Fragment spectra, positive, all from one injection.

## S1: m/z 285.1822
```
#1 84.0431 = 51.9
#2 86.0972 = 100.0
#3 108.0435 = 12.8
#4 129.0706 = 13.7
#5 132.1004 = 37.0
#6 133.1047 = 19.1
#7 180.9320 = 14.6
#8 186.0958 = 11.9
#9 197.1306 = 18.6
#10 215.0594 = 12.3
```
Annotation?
Best ion formula, uncertain: C14H25N2O4+. A better scan would help confirm this. Retention time: 211 s.

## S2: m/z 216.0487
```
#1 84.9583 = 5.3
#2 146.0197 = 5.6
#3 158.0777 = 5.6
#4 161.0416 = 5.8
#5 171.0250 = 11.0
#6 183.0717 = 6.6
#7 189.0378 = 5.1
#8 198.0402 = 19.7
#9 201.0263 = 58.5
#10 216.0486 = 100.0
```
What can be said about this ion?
Ion formula C12H10NOS+; adduct and structure open. A better scan would help confirm this. Retention time: 260 s.

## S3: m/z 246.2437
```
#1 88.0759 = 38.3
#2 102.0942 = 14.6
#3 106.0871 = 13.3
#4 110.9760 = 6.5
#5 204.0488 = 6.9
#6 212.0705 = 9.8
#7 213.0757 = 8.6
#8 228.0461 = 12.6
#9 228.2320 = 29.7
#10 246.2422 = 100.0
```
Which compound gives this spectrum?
Best ion formula, uncertain: C14H32NO2+. Retention time: 218 s.

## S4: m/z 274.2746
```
#1 88.0763 = 19.6 (C4H10NO+ (loss of C12H26O))
#2 102.0923 = 4.8
#3 106.0858 = 7.6 (C4H12NO2+ (loss of C12H24))
#4 114.9266 = 2.1
#5 230.2547 = 3.4
#6 231.2541 = 2.5
#7 234.0456 = 2.3
#8 256.2647 = 19.1 (C16H34NO+ (loss of H2O))
#9 257.2663 = 2.8
#10 274.2742 = 100.0 (precursor)
```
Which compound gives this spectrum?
Ion formula C16H36NO2+; adduct and structure open. Retention time: 261 s.
Possible structures (probability): Palmitic acid, CCCCCCCCCCCCCCCC(=O)O as [M+NH4]+, p=30%; Lauryldiethanolamine, CCCCCCCCCCCCN(CCO)CCO as [M+H]+, p=25%; something else, p=45%

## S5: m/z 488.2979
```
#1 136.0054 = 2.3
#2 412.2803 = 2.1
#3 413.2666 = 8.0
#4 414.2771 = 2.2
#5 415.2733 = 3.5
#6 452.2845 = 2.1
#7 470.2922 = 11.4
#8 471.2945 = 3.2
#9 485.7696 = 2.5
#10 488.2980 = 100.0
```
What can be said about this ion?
Ion formula C26H43NNaO6+; adduct and structure open. Retention time: 254 s.

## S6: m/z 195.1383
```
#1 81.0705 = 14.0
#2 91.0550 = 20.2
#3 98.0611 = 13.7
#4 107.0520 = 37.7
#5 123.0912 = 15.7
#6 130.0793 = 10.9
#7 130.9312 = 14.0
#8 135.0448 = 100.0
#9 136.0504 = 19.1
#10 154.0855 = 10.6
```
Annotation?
Likely formula C12H18O2 ([M+H]+, ion C12H19O2+). Some main peaks are unassigned, so the spectrum may be mixed. Retention time: 245 s.

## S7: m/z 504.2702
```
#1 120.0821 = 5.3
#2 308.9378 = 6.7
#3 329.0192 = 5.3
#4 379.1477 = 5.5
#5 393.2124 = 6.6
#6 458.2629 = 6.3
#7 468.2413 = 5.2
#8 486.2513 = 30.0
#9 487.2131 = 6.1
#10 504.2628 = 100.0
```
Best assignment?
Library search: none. No formula scored well. Losses from the precursor: CH2O2 to 458.2629. Retention time: 255 s.

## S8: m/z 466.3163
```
#1 158.0816 = 25.7 (C7H12NO3+ (*C(C)CCC(=O)NCC(=O)O))
#2 199.1487 = 22.4 (C15H19+)
#3 209.1326 = 35.5 (C16H17+)
#4 213.1658 = 25.4
#5 227.1426 = 38.2 (C16H19O+)
#6 319.2444 = 49.4
#7 337.2540 = 83.2 (C24H33O+ (loss of C2H11NO5))
#8 338.2583 = 24.2
#9 412.2851 = 100.0 (C26H38NO3+ (loss of 3 H2O))
#10 413.2892 = 30.6
```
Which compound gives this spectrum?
Likely glycocholic acid, CC(CCC(=O)NCC(=O)O)C1CCC2C3C(O)CC4CC(O)CCC4(C)C3CC(O)C12C (C26H43NO6, [M+H]+). Retention time: 254 s.
Possible structures for C26H43NO6 [M+H]+ (probability): glycocholic acid, CC(CCC(=O)NCC(=O)O)C1CCC2C3C(O)CC4CC(O)CCC4(C)C3CC(O)C12C, p=88%; something else, p=12%

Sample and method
MS platform: maXis
Method: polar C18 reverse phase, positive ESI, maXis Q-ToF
Time: 72 h anaerobic incubation
Strain: Bifidobacterium longum subsp. longum 44B
Extract: methanol
Medium: fecal culture medium with bile salts
Run type: medium control
Data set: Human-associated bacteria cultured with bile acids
